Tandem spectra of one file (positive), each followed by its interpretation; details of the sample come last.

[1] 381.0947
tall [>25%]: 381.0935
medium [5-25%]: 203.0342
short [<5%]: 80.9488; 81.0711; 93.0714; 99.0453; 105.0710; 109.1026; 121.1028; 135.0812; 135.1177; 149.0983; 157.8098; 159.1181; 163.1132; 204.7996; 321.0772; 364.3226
Best ion formula, uncertain: C19H18NaO7+. Elutes at 234 s.

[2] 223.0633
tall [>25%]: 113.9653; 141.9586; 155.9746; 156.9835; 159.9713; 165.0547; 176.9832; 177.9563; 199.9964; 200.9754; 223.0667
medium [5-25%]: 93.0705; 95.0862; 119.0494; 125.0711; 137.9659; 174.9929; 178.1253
Small ions: 95.0862 C7H11+, 93.0705 C7H9+. No formula scored well. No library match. Elutes at 244 s.

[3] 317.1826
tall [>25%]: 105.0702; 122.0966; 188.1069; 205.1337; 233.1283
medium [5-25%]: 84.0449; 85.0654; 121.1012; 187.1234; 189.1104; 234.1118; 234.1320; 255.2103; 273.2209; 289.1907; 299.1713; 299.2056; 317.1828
Small ions: 122.0966 C8H12N+, 105.0702 C8H9+, 84.0449 C4H6NO+. Often a marker: 84.0449 (glutamate or glutamine fragment); isomers are possible. Ranked ion formulas (unconfirmed): C13H25N4O5+, score 0.37. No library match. Elutes at 244 s.

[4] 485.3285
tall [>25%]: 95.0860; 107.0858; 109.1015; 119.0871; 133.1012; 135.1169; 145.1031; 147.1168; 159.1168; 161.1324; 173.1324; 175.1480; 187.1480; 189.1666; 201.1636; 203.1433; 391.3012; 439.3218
Ion C30H45O5+, likely [M+H]+ of C30H44O5; structure open. Likely class: Prenol lipids. Estimated probability 0.86. Elutes at 253 s.

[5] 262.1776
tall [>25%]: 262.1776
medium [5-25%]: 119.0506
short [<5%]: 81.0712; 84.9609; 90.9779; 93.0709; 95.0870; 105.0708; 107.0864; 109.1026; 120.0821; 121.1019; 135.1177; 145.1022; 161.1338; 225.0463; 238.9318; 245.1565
Composition C14H25NNaO2+; not identified further. This ion alone may not settle the call. Elutes at 254 s.

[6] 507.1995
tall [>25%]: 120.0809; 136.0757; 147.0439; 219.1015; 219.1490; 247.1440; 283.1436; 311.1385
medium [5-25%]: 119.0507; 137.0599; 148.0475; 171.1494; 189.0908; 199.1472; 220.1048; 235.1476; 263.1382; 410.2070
Small ions: 171.1494 C9H19N2O+, 136.0757 C8H10NO+, 120.0809 C8H10N+. Often a marker: 136.0757 (tyrosine immonium), 120.0809 (phenylalanine immonium); isomers are possible. No formula scored well. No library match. Elutes at 260 s.

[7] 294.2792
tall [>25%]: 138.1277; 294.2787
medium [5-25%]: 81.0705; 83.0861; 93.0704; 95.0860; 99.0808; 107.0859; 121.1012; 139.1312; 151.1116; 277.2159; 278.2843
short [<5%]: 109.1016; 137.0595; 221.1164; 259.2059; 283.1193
Best ion formula, uncertain: C19H36NO+. This scan alone may not settle the call. Estimated probability 0.74. Elutes at 261 s.

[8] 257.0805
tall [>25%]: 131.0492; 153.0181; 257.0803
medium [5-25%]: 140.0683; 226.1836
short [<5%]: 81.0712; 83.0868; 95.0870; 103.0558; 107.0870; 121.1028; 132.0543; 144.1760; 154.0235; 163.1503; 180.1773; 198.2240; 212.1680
Likely Pinocembrin, O=C1CC(c2ccccc2)Oc2cc(O)cc(O)c21 or a close isomer (C15H12O4, [M+H]+). Estimated probability 0.78. Elutes at 267 s.
Possible structures for C15H12O4 [M+H]+ (probability): 0.36 Pinocembrin, O=C1CC(c2ccccc2)Oc2cc(O)cc(O)c21; 0.13 Pinocembrin chalcone, O=C(C=Cc1ccccc1)c1c(O)cc(O)cc1O; 0.51 something else

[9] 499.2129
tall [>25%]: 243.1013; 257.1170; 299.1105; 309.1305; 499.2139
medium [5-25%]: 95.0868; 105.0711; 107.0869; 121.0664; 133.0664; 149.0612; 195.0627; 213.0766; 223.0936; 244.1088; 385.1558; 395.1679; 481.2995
Ion C22H36NaO11+, likely [M+Na]+ of C22H36O11; structure open. Likely class: Carboxylic acids and derivatives. This scan alone may not settle the call. Estimated probability 0.82. Elutes at 272 s.
Possible structures for C22H36O11 [M+Na]+ (probability): 0.16 CCOC(=O)CC(C)OC(=O)CC(C)OC(=O)CC(C)OC(=O)CC(C)OC(=O)CC(C)O (in silico); 0.84 something else

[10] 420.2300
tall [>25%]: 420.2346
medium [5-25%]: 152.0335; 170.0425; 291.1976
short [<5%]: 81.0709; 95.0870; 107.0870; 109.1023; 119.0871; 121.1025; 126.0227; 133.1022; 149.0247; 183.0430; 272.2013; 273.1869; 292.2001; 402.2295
No formula scored well. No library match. Elutes at 276 s.

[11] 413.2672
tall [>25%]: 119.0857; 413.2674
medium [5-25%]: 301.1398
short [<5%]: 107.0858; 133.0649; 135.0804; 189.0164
Tentatively 7alpha-hydroxy-3-oxo-5beta-cholan-24-oate, CC(CCC(=O)O)C1CCC2C3C(O)CC4CC(=O)CCC4(C)C3CCC12C or a related isomer (C24H38O4, [M+Na]+). Estimated probability 0.56. Elutes at 280 s.
Possible structures for C24H38O4 [M+Na]+ (probability): 0.26 7alpha-hydroxy-3-oxo-5beta-cholan-24-oate, CC(CCC(=O)O)C1CCC2C3C(O)CC4CC(=O)CCC4(C)C3CCC12C; 0.17 CC(CCC(=O)O)C1CCC2C3CC(=O)C4CC(O)CCC4(C)C3CCC12C; 0.13 Apocholic acid, CC(CCC(=O)O)C1CCC2=C3CCC4CC(O)CCC4(C)C3CC(O)C21C; 0.07 3beta-Hydroxy-11-oxo-5beta-cholan-24-oic Acid, CC(CCC(=O)O)C1CCC2C3CCC4CC(O)CCC4(C)C3C(=O)CC12C; 0.37 something else

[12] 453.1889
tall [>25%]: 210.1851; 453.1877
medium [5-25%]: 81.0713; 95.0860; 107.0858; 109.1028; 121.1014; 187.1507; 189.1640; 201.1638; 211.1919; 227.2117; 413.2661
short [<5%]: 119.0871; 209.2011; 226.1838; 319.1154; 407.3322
Small ions: 107.0858 C8H11+, 95.0860 C7H11+. No formula scored well. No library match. Elutes at 281 s.

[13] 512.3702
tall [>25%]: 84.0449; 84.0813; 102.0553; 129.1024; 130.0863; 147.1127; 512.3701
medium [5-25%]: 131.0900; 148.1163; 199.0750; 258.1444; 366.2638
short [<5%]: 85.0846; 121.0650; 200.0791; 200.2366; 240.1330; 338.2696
Ion C27H50N3O6+, likely [M+H]+ of C27H49N3O6; structure open. Likely class: Carboxylic acids and derivatives. Estimated probability 0.74. Elutes at 281 s.
Possible structures for C27H49N3O6 [M+H]+ (probability): 0.11 CCCCCCC=CCCCCCCCC(=O)NC(CCC(=O)O)C(=O)NC(CCCCN)C(=O)O (in silico); 0.89 something else

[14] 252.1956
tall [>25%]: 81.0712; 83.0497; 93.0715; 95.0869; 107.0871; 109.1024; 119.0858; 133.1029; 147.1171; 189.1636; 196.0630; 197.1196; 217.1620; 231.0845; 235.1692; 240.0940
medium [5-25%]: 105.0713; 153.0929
Mass differences fit NH3 to 235.1692. Composition C15H26NO2+; not identified further. Elutes at 285 s.

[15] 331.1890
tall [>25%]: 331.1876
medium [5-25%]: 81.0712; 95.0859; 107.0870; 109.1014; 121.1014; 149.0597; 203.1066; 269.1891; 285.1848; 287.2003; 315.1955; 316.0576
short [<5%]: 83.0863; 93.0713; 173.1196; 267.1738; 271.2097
Mass differences fit CO2 to 287.2003, CH2O2 to 285.1848, CH2O2 + H2O to 267.1738. Small ions: 109.1014 C8H13+, 95.0859 C7H11+, 83.0863 C6H11+. Ranked ion formulas (unconfirmed): C20H27O4+, score 0.32. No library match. Elutes at 297 s.

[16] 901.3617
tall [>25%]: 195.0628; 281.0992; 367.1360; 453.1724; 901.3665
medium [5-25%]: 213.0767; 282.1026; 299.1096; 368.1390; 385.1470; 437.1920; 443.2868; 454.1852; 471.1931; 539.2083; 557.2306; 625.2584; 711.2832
Likely CC(O)CC(=O)OC(C)CC(=O)OC(C)CC(=O)OC(C)CC(=O)OC(C)CC(=O)OC(C)CC(=O)OC(C)CC(=O)OC(C)CC(=O)OC(C)CC(=O)OC(C)CC(=O)O (C40H62O21, [M+Na]+). Likely class: Carboxylic acids and derivatives. Estimated probability 0.75. Elutes at 300 s.
Possible structures for C40H62O21 [M+Na]+ (probability): 0.75 CC(O)CC(=O)OC(C)CC(=O)OC(C)CC(=O)OC(C)CC(=O)OC(C)CC(=O)OC(C)CC(=O)OC(C)CC(=O)OC(C)CC(=O)OC(C)CC(=O)OC(C)CC(=O)O; 0.25 something else

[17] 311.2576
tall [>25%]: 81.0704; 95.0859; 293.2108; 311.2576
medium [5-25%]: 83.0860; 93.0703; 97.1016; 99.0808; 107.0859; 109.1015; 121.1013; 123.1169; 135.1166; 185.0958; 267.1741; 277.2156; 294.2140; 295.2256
Best ion formula, uncertain: C19H35O3+. May be an in-source fragment. Estimated probability 0.68. Elutes at 301 s.

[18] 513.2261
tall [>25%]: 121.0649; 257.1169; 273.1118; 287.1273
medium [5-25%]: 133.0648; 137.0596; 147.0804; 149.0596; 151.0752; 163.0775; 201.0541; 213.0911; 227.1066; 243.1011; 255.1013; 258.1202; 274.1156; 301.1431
The ion at 257.1169 would be the monomer if this is a proton-bound dimer. Small ions: 121.0649 C8H9O+. No formula scored well. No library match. Elutes at 301 s.

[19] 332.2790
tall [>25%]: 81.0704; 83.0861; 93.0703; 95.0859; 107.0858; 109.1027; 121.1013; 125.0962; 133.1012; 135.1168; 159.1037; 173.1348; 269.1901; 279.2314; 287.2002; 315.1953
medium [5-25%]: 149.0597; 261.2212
Best ion formula, uncertain: C18H38NO4+. Estimated probability 0.79. Elutes at 304 s.

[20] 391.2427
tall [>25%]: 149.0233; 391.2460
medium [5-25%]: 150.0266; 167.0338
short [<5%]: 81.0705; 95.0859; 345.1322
Best ion formula, uncertain: C21H36NaO5+. Estimated probability 0.72. Elutes at 304 s.

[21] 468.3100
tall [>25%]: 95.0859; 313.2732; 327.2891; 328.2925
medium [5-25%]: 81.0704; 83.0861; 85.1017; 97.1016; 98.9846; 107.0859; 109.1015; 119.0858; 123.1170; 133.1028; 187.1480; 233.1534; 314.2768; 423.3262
Best ion formula, uncertain: C29H42NO4+. Estimated probability 0.79. Elutes at 308 s.

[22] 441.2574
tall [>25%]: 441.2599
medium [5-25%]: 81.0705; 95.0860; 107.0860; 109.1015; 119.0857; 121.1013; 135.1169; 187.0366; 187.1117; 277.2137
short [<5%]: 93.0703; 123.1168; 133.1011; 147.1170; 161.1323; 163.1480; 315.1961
Small ions: 119.0857 C9H11+, 95.0860 C7H11+, 81.0705 C6H9+. No formula scored well. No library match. Elutes at 309 s.

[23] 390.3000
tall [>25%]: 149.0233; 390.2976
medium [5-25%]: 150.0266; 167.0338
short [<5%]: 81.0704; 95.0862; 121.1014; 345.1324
Best ion formula, uncertain: C24H40NO3+. Likely class: Benzene and substituted derivatives. Estimated probability 0.52. Elutes at 309 s.

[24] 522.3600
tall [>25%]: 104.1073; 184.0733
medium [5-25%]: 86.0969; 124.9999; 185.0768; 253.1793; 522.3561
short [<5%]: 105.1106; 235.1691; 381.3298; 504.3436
Small ions: 104.1073 C5H14NO+, 86.0969 C5H12N+. Often a marker: 104.1073 (choline); isomers are possible. No formula scored well. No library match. Elutes at 315 s.

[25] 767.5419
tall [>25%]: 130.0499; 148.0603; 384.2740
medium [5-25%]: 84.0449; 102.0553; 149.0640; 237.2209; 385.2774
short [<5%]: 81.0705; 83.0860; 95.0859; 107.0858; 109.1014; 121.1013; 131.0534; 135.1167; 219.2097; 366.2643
Best ion formula, uncertain: C42H75N2O10+. Likely class: Carboxylic acids and derivatives. Estimated probability 0.74. Elutes at 316 s.

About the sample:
Species named by the depositors: Homo sapiens
Instrument: Q Exactive
Preparation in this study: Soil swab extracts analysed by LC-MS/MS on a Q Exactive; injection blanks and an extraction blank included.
Run details: material: soil beneath corpse left hip; treatment: corpse decomposition; health: pre rupture; setting: pine forest; time: 4 days since placement
Study: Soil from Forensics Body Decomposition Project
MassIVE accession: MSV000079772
